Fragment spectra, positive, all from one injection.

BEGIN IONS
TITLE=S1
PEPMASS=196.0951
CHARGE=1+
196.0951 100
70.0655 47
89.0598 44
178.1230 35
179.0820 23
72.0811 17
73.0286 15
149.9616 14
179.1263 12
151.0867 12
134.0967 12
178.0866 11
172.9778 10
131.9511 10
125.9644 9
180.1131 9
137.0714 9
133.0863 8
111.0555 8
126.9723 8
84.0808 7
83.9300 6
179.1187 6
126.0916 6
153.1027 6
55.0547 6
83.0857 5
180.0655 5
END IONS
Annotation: Tentative composition C8H15NNaO3+. This ion alone may not settle the call. Retention time: 1.0 min.

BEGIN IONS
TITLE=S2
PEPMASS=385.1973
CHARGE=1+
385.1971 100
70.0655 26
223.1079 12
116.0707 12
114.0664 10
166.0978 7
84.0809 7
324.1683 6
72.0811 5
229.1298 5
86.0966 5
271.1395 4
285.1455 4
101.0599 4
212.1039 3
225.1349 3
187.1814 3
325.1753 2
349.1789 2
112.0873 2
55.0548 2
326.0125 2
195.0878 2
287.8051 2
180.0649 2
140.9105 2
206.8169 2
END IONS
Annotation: By mass alone: 166.0978 C8H12N3O+, 116.0707 C5H10NO2+, 114.0664 C4H8N3O+, 112.0873 C5H10N3+, 101.0599 C5H9O2+, 86.0966 C5H12N+, 84.0809 C5H10N+, 72.0811 C4H10N+, 70.0655 C4H8N+, 55.0548 C4H7+. Commonly read as 86.0966 (leucine or isoleucine immonium), 84.0809 (lysine or pipecolate immonium), 70.0655 (proline immonium), though other structures fit. Formula: undetermined. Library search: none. Retention time: 1.0 min.

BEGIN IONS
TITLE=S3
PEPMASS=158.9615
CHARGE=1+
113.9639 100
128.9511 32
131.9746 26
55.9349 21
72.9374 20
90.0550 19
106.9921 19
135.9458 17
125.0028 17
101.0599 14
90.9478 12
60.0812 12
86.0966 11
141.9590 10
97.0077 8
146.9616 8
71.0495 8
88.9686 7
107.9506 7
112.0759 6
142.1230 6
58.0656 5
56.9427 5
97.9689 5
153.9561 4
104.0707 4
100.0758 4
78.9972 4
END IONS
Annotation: Reads as inorganic or metal-containing ion. Estimated probability 0.80. Retention time: 0.9 min.

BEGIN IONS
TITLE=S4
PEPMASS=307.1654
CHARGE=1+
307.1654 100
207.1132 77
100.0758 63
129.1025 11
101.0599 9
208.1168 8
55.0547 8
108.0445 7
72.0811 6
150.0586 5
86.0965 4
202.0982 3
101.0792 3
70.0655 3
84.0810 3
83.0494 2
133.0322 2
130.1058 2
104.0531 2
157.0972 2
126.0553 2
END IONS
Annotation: Tentative composition C16H23N2O4+. A better scan would help confirm this. Estimated probability 0.88. Retention time: 1.0 min.
Peaks:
- 55.0547: C4H7+
- 72.0811: C4H10N+
- 86.0965: C5H12N+
- 100.0758: C5H10NO+
- 101.0599: C5H9O2+
- 108.0445: C6H6NO+ (C10H17NO3 lost)
- 129.1025: C6H13N2O+ (C10H10O3 lost)
- 207.1132: C11H15N2O2+ (C5H8O2 lost)
- 307.1654: C16H23N2O4+ (precursor)

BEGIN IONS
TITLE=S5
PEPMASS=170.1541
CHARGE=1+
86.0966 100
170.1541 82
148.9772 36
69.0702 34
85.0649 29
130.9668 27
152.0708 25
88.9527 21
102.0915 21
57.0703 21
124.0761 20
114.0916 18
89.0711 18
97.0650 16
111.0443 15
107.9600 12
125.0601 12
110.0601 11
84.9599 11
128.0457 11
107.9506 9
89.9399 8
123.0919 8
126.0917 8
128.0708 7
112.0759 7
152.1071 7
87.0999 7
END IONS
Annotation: Likely formula C10H19NO ([M+H]+, ion C10H20NO+). Estimated probability 0.81. Retention time: 1.0 min.
Peaks:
- 57.0703: C4H9+ (C6H11NO lost)
- 69.0702: C5H9+ (C5H11NO lost)
- 85.0649: C5H9O+ (C5H11N lost)
- 86.0966: C5H12N+ (C5H8O lost)
- 97.0650: C6H9O+ (C4H11N lost)
- 102.0915: C5H12NO+ (C5H8 lost)
- 112.0759: C6H10NO+ (C4H10 lost)
- 114.0916: C6H12NO+ (C4H8 lost)
- 126.0917: C7H12NO+ (C3H8 lost)
- 170.1541: C10H20NO+ (precursor)

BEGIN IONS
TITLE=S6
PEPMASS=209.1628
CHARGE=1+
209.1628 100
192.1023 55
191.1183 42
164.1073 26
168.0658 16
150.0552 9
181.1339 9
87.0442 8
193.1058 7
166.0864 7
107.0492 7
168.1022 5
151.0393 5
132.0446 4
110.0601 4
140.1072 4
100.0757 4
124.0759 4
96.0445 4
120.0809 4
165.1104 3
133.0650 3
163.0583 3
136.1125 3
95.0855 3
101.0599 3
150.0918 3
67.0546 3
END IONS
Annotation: The ion is C10H22N2NaO+. This ion alone may not settle the call. Retention time: 1.0 min.

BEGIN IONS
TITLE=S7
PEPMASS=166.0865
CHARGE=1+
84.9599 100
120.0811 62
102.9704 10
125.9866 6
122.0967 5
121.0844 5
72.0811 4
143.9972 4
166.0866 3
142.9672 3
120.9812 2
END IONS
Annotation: The ion is C9H12NO2+. May be an in-source fragment. Much of the strong signal is not assigned to this ion. Retention time: 1.0 min.

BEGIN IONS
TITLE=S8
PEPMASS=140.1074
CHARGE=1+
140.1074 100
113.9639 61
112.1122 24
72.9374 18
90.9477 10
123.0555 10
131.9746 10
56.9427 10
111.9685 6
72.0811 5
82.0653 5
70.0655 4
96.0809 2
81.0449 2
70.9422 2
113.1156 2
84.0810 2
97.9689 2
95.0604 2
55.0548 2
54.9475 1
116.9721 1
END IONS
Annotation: Tentative composition C8H14NO+. This ion alone may not settle the call. Retention time: 1.0 min.

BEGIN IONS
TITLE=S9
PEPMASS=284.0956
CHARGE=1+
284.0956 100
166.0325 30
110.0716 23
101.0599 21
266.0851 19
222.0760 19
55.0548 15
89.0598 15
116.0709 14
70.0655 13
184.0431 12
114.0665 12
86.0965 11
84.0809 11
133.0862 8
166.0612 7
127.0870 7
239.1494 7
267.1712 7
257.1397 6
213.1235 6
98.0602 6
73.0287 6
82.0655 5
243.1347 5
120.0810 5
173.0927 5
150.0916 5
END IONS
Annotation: Neutral losses: H2O to 266.0851. By mass alone: 150.0916 C9H12NO+, 133.0862 C6H13O3+, 120.0810 C8H10N+, 116.0709 C5H10NO2+, 114.0665 C4H8N3O+, 101.0599 C5H9O2+, 98.0602 C5H8NO+, 89.0598 C4H9O2+, 86.0965 C5H12N+, 84.0809 C5H10N+, 82.0655 C5H8N+, 73.0287 C3H5O2+, 70.0655 C4H8N+, 55.0548 C4H7+. Commonly read as 133.0862 (polyethylene glycol unit), 120.0810 (phenylalanine immonium), 89.0598 (polyethylene glycol unit), though other structures fit. Formula: undetermined. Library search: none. Retention time: 0.9 min.

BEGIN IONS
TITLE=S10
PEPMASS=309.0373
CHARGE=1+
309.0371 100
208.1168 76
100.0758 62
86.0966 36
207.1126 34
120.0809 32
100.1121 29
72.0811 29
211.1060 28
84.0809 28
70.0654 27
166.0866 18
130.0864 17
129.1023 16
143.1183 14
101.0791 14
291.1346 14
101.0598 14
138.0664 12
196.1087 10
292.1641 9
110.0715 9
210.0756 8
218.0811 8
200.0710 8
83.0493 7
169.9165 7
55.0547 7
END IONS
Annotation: By mass alone: 138.0664 C6H8N3O+, 130.0864 C6H12NO2+, 101.0598 C5H9O2+, 100.1121 C6H14N+, 100.0758 C5H10NO+, 86.0966 C5H12N+, 84.0809 C5H10N+, 83.0493 C5H7O+, 72.0811 C4H10N+, 70.0654 C4H8N+, 55.0547 C4H7+. Commonly read as 86.0966 (leucine or isoleucine immonium), 84.0809 (lysine or pipecolate immonium), 70.0654 (proline immonium), though other structures fit. Formula: undetermined. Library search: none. Retention time: 0.9 min.

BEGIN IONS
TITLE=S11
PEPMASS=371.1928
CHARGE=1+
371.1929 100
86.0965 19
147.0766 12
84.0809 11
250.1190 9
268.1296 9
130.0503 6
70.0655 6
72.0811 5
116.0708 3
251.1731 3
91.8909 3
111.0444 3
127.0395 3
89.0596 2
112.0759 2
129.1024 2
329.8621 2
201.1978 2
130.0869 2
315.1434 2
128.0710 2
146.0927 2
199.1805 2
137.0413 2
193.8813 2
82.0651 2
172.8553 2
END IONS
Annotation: Tentative composition C16H27N4O6+. Estimated probability 0.59. Retention time: 0.9 min.
Peaks:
- 70.0655: C4H8N+
- 72.0811: C4H10N+
- 82.0651: C5H8N+
- 84.0809: C5H10N+
- 86.0965: C5H12N+
- 89.0596: C4H9O2+
- 111.0444: C6H7O2+
- 112.0759: C6H10NO+
- 116.0708: C5H10NO2+
- 127.0395: C6H7O3+
- 128.0710: C6H10NO2+
- 129.1024: C6H13N2O+
- 130.0503: C5H8NO3+
- 130.0869: C6H12NO2+
- 146.0927: C5H12N3O2+
- 147.0766: C5H11N2O3+
- 199.1805: C11H23N2O+ (C5H4N2O5 lost)
- 250.1190: C12H16N3O3+ (C4H11NO3 lost)
- 268.1296: C12H18N3O4+ (C4H9NO2 lost)
- 315.1434: C13H21N3O6+•
- 371.1929: C16H27N4O6+ (precursor)

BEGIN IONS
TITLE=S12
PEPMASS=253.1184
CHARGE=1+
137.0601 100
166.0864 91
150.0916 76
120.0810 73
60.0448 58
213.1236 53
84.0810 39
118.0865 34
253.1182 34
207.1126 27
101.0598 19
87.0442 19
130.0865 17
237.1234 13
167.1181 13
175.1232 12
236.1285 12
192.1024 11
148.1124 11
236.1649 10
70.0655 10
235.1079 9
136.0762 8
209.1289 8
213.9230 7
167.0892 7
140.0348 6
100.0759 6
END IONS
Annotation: [M+H]+ of C12H16N2O4; probably Ser-phe, NC(CO)C(=O)NC(Cc1ccccc1)C(=O)O or a near isomer. Likely class: Carboxylic acids and derivatives. Estimated probability 0.76. Retention time: 0.9 min.
Chance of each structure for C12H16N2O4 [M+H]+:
- Ser-phe, NC(CO)C(=O)NC(Cc1ccccc1)C(=O)O 76%
- none of these 24%
Peaks:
- 60.0448: C2H6NO+ (C10H11NO3 lost)
- 70.0655: C4H8N+ (C8H9NO4 lost)
- 84.0810: C5H10N+ (C7H7NO4 lost)
- 87.0442: C4H7O2+ (C8H10N2O2 lost)
- 100.0759: C5H10NO+ (C7H7NO3 lost)
- 101.0598: C5H9O2+ (C7H8N2O2 lost)
- 118.0865: C5H12NO2+ (C7H5NO2 lost)
- 120.0810: C8H10N+ (C4H7NO4 lost)
- 130.0865: C6H12NO2+ (C6H5NO2 lost)
- 136.0762: C8H10NO+ (C4H7NO3 lost)
- 137.0601: C8H9O2+ (C4H8N2O2 lost)
- 140.0348: C6H6NO3+ (C6H11NO lost)
- 148.1124: C10H14N+ (C2H3NO4 lost)
- 150.0916: C9H12NO+ (C3H5NO3 lost)
- 166.0864: C9H12NO2+ (C3H5NO2 lost)
- 167.1181: C9H15N2O+ (C3H2O3 lost)
- 175.1232: C11H15N2+ (CH2O4 lost)
- 192.1024: C11H14NO2+ (CH3NO2 lost)
- 207.1126: C11H15N2O2+ (CH2O2 lost)
- 209.1289: C11H17N2O2+ (CO2 lost)
- 235.1079: C12H15N2O3+ (H2O lost)
- 253.1182: C12H17N2O4+ (precursor)

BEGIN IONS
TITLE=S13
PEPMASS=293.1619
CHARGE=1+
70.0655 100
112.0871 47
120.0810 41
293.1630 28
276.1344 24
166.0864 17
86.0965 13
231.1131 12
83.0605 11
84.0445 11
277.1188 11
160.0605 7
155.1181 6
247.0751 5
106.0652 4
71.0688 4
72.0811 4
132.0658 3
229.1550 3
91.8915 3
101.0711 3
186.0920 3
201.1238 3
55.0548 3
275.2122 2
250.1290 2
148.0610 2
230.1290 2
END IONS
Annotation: Candidate ion formulas, none certain: C14H21N4O3+, score 0.69. Top candidate: [M+H]+ of C14H20N4O3. Under C14H21N4O3+: fragments: 276.1344 C14H18N3O3+, 231.1131 C13H15N2O2+, 166.0864 C9H12NO2+, 155.1181 C8H15N2O+, 120.0810 C8H10N+, 112.0871 C5H10N3+, 106.0652 C7H8N+, 86.0965 C5H12N+, 84.0445 C4H6NO+, 83.0605 C4H7N2+, 70.0655 C4H8N+. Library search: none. Retention time: 1.0 min.

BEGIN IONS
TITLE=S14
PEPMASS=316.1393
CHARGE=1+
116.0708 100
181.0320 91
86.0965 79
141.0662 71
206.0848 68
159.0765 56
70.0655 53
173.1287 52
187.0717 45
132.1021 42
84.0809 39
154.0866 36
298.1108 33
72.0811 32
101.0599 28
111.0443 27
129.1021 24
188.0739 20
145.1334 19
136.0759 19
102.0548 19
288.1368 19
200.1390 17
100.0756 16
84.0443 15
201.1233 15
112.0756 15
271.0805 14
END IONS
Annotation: Neutral losses: C2H7N to 271.0805, C6H10O5 to 154.0866, C6H12O6 to 136.0759. By mass alone: 173.1287 C8H17N2O2+, 159.0765 C6H11N2O3+, 154.0866 C8H12NO2+, 145.1334 C7H17N2O+, 141.0662 C6H9N2O2+, 136.0759 C8H10NO+, 132.1021 C6H14NO2+, 129.1021 C6H13N2O+, 116.0708 C5H10NO2+, 112.0756 C6H10NO+, 111.0443 C6H7O2+, 102.0548 C4H8NO2+, 101.0599 C5H9O2+, 100.0756 C5H10NO+, 86.0965 C5H12N+, 84.0809 C5H10N+, 84.0443 C4H6NO+, 72.0811 C4H10N+, 70.0655 C4H8N+. Commonly read as 136.0759 (tyrosine immonium), 86.0965 (leucine or isoleucine immonium), 84.0809 (lysine or pipecolate immonium), though other structures fit. Formula: undetermined. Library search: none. Retention time: 0.9 min.

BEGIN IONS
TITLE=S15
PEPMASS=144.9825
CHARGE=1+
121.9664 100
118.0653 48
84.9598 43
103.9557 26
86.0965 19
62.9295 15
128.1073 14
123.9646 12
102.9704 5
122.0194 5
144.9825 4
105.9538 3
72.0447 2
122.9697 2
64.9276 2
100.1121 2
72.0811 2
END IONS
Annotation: Reads as inorganic or metal-containing ion. Estimated probability 0.80. Retention time: 1.1 min.

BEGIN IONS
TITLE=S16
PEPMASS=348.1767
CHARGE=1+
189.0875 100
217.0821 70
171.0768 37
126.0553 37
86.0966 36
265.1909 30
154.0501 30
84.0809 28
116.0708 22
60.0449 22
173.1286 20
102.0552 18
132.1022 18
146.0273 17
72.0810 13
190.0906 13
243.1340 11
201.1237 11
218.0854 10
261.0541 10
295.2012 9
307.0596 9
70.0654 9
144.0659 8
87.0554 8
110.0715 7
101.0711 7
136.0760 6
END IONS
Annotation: [M+H]+ of C14H25N3O7; a weak lead is Ser-Glu-Ile, CCC(C)C(NC(=O)C(CCC(=O)O)NC(=O)C(N)CO)C(=O)O or something close to it. Estimated probability 0.51. Retention time: 1.0 min.
Chance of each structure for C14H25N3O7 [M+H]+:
- Ser-Glu-Leu, CC(C)CC(NC(=O)C(CCC(=O)O)NC(=O)C(N)CO)C(=O)O 24%
- Ser-Glu-Ile, CCC(C)C(NC(=O)C(CCC(=O)O)NC(=O)C(N)CO)C(=O)O 7%
- none of these 69%
Peaks:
- 60.0449: C2H6NO+
- 70.0654: C4H8N+
- 72.0810: C4H10N+
- 84.0809: C5H10N+
- 86.0966: C5H12N+
- 87.0554: C3H7N2O+
- 101.0711: C4H9N2O+
- 102.0552: C4H8NO2+
- 110.0715: C5H8N3+
- 116.0708: C5H10NO2+
- 126.0553: C6H8NO2+
- 132.1022: C6H14NO2+
- 136.0760: C8H10NO+
- 144.0659: C6H10NO3+
- 154.0501: C7H8NO3+ (C7H18N2O4 lost)
- 171.0768: C7H11N2O3+ (C7H15NO4 lost)
- 173.1286: C8H17N2O2+ (C6H9NO5 lost)
- 189.0875: C7H13N2O4+ (C7H13NO3 lost)
- 201.1237: C9H17N2O3+ (C5H9NO4 lost)
- 217.0821: C8H13N2O5+ (C6H13NO2 lost)
- 243.1340: C11H19N2O4+ (C3H7NO3 lost)

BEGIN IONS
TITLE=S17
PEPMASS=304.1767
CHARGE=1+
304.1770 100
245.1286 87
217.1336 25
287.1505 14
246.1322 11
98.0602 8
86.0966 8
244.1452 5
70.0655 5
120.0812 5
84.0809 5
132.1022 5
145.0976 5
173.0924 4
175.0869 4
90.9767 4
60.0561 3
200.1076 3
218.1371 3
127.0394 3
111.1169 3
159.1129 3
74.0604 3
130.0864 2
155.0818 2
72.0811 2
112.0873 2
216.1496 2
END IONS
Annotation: [M+H]+ of C15H21N5O2; a weak lead is N=C(N)NCCCC1NC(=O)C(Cc2ccccc2)NC1=O or something close to it. Likely class: Carboxylic acids and derivatives. Estimated probability 0.55. Retention time: 0.9 min.
Chance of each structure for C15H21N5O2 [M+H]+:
- N=C(N)NCCCC1NC(=O)C(Cc2ccccc2)NC1=O 55%
- none of these 45%
Peaks:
- 70.0655: C4H8N+
- 84.0809: C5H10N+
- 86.0966: C5H12N+
- 98.0602: C5H8NO+
- 120.0812: C8H10N+ (C7H12N4O2 lost)
- 132.1022: C6H14NO2+ (C9H8N4 lost)
- 145.0976: C6H13N2O2+ (C9H9N3 lost)
- 175.0869: C10H11N2O+ (C5H11N3O lost)
- 217.1336: C13H17N2O+ (C2H5N3O lost)
- 244.1452: C14H18N3O+ (CH4N2O lost)
- 245.1286: C14H17N2O2+ (CH5N3 lost)
- 287.1505: C15H19N4O2+ (NH3 lost)
- 304.1770: C15H22N5O2+ (precursor)

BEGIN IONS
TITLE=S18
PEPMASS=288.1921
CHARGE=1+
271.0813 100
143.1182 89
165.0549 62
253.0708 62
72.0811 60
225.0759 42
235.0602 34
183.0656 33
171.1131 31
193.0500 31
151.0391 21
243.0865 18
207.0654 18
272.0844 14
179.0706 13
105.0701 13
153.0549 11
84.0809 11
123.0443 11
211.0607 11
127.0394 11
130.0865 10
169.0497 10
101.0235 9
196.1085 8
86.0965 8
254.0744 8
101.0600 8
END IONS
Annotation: Likely formula C13H25N3O4 ([M+H]+, ion C13H26N3O4+). Much of the strong signal is not assigned to this ion. Retention time: 0.9 min.

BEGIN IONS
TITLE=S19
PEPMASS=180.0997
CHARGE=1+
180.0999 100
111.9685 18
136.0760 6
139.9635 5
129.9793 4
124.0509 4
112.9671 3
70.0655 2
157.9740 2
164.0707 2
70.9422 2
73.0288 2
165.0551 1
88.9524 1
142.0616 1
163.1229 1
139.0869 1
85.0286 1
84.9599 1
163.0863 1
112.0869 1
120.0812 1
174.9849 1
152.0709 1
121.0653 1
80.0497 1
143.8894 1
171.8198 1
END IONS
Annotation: The ion is C8H15NNaO2+. This ion alone may not settle the call. Retention time: 1.1 min.

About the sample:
Organism: Homo sapiens
Instrument: Q Exactive
Study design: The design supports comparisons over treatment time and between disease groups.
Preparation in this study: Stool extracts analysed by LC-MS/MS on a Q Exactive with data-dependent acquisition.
Time: week 14
Material: feces
Clinical group: ulcerative colitis
Data set: Untargeted Metabolomics Samples UCSD
